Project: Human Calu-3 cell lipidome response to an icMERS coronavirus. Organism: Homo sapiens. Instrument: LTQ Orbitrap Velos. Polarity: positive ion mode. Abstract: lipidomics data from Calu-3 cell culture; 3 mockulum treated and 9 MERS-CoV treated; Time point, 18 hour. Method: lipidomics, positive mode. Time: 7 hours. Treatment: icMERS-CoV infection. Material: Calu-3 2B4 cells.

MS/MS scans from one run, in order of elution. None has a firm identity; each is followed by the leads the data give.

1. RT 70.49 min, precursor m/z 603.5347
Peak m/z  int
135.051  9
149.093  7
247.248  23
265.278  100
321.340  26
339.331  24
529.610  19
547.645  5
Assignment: Best ion formula, uncertain: C39H71O4+.

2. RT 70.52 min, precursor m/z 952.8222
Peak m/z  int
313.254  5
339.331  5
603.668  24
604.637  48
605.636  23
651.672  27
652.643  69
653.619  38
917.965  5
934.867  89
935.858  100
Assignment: Ion formula C61H108NO6+; adduct and structure open. The selected precursor is its M+2 isotope peak.

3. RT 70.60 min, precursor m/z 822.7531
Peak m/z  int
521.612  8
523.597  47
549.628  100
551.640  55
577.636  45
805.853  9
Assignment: Best ion formula, uncertain: C51H100NO6+.

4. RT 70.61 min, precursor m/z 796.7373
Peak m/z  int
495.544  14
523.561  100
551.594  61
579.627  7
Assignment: Best ion formula, uncertain: C49H98NO6+. A better scan would help confirm this.

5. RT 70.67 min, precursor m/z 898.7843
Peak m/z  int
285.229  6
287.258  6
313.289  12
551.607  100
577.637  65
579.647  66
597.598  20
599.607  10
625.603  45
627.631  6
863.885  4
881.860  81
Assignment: Best ion formula, uncertain: C57H104NO6+. A better scan would help confirm this.

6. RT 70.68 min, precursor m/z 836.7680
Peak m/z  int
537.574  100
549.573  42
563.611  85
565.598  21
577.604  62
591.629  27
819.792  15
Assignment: Ion formula C52H102NO6+; adduct and structure open. A better scan would help confirm this.

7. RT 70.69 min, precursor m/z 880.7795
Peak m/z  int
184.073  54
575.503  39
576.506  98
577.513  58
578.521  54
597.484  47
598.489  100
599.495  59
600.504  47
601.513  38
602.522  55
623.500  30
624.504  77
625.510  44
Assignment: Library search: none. No confident formula.

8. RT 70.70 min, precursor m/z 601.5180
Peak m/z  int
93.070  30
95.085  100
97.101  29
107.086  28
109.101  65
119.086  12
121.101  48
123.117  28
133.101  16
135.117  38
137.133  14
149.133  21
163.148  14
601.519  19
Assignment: Best ion formula, uncertain: C39H69O4+.
Peak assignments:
- 601.519 = C39H69O4+ precursor
- 163.148 = C12H19+
- 149.133 = C11H17+
- 137.133 = C10H17+
- 135.117 = C10H15+
- 133.101 = C10H13+
- 123.117 = C9H15+
- 121.101 = C9H13+
- 119.086 = C9H11+
- 109.101 = C8H13+
- 107.086 = C8H11+
- 97.101 = C7H13+
- 95.085 = C7H11+
- 93.070 = C7H9+

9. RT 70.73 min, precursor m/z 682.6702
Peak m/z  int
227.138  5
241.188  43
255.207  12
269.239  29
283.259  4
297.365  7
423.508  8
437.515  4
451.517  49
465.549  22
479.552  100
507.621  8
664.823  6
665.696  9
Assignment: Best ion formula, uncertain: C43H88NO4+. A better scan would help confirm this. Much of the strong signal is not assigned to this ion.

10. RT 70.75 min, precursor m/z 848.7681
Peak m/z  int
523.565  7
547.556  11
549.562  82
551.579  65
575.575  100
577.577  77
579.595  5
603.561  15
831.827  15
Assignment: Best ion formula, uncertain: C53H102NO6+.
Peak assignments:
- 575.575 = C39H75O2+
- 549.562 = C37H73O2+

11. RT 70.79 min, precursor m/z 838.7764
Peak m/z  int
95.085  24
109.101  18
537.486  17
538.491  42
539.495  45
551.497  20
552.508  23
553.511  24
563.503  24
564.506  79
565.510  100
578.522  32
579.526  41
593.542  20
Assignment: Best ion formula, uncertain: C52H102NO6+. The selected precursor is its M+2 isotope peak.

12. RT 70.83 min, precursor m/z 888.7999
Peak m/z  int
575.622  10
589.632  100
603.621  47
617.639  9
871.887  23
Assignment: Ion formula C56H106NO6+; adduct and structure open. A better scan would help confirm this.

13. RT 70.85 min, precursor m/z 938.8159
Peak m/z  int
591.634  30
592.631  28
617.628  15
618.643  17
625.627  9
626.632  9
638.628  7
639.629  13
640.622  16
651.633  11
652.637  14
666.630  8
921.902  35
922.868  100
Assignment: Ion formula C60H108NO6+; adduct and structure open. A better scan would help confirm this.

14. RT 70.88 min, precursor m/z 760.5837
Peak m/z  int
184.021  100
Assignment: Ion formula C42H83NO8P+; adduct and structure open.

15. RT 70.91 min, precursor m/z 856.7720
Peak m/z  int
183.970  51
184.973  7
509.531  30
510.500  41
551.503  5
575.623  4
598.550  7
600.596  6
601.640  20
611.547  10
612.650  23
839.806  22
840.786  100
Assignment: Best ion formula, uncertain: C55H102NO5+. A better scan would help confirm this.

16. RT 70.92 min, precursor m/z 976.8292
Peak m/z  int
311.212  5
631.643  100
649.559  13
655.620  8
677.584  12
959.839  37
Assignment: Ion formula C63H110NO6+; adduct and structure open.

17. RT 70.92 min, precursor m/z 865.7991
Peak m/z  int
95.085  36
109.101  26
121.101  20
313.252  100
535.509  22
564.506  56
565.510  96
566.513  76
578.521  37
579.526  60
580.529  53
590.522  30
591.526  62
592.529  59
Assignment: Best ion formula, uncertain: C53H105N2O6+. This ion alone may not settle the call.
Peak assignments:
- 592.529 = C37H70NO4+
- 580.529 = C36H70NO4+
- 566.513 = C35H68NO4+
- 535.509 = C35H67O3+
- 313.252 = C22H33O+
- 121.101 = C9H13+
- 109.101 = C8H13+
- 95.085 = C7H11+

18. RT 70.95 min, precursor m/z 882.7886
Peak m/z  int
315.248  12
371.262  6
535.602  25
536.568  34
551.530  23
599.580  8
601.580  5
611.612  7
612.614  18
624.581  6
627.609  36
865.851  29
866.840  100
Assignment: Best ion formula, uncertain: C57H104NO5+. A better scan would help confirm this. Much of the strong signal is not assigned to this ion.

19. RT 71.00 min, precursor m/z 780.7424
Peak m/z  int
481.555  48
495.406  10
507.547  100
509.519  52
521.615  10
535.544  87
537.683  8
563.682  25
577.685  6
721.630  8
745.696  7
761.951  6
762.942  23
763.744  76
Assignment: Ion formula C49H98NO5+; adduct and structure open.

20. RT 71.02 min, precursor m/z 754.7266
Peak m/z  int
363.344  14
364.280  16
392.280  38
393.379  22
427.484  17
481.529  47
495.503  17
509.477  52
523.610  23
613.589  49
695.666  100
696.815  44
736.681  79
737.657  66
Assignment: Best ion formula, uncertain: C47H96NO5+. A better scan would help confirm this.

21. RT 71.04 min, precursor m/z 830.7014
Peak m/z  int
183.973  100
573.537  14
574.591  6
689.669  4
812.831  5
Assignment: Best ion formula, uncertain: C48H97NO7P+. A better scan would help confirm this. Much of the strong signal is not assigned to this ion.

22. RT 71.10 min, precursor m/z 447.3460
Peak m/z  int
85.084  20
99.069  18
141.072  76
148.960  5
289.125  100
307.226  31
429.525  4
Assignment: Best ion formula, uncertain: C28H47O4+. Much of the strong signal is not assigned to this ion.

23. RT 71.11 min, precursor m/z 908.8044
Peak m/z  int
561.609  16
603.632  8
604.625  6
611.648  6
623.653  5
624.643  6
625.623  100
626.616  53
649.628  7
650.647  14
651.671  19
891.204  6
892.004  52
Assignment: Best ion formula, uncertain: C59H106NO5+. This ion alone may not settle the call.

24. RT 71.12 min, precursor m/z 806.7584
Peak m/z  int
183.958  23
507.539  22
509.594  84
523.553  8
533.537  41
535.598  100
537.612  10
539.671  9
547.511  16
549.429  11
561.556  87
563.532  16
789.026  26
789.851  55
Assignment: Best ion formula, uncertain: C51H100NO5+.

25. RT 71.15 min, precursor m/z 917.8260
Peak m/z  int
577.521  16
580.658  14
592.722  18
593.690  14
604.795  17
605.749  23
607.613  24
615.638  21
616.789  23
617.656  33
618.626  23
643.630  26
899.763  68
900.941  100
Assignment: Best ion formula, uncertain: C57H109N2O6+. A better scan would help confirm this.

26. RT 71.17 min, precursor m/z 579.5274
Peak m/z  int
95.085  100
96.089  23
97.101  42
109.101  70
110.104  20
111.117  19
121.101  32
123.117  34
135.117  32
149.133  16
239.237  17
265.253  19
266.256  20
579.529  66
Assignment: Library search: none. Candidate ion formulas, none certain: C36H71N2OS+, score 0.83. Top candidate: [M+H]+ of C36H70N2OS. Assuming C36H71N2OS+: peaks explained: 265.253 C18H33O+, 239.237 C16H31O+, 149.133 C11H17+, 135.117 C10H15+, 123.117 C9H15+, 121.101 C9H13+, 111.117 C8H15+, 109.101 C8H13+, 97.101 C7H13+, 95.085 C7H11+.

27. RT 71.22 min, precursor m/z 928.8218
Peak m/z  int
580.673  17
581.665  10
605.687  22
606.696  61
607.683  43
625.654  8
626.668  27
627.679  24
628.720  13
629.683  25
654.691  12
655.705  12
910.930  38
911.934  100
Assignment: Best ion formula, uncertain: C59H108NO6+. The selected precursor is its M+2 isotope peak.

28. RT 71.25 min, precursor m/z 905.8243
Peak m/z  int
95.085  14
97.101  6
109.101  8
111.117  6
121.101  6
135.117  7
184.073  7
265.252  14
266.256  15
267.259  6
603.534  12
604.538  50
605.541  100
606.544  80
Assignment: Best ion formula, uncertain: C56H109N2O6+. This ion alone may not settle the call.
Peak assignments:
- 606.544 = C38H72NO4+
- 603.534 = C39H71O4+
- 265.252 = C18H33O+
- 135.117 = C10H15+
- 121.101 = C9H13+
- 111.117 = C8H15+
- 109.101 = C8H13+
- 97.101 = C7H13+
- 95.085 = C7H11+

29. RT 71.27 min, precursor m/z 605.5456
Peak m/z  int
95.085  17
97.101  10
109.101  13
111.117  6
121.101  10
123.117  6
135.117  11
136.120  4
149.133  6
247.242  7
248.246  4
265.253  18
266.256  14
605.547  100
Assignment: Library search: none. No confident formula. Small ions: 149.133 C11H17+, 135.117 C10H15+, 123.117 C9H15+, 121.101 C9H13+, 111.117 C8H15+, 109.101 C8H13+, 97.101 C7H13+, 95.085 C7H11+.
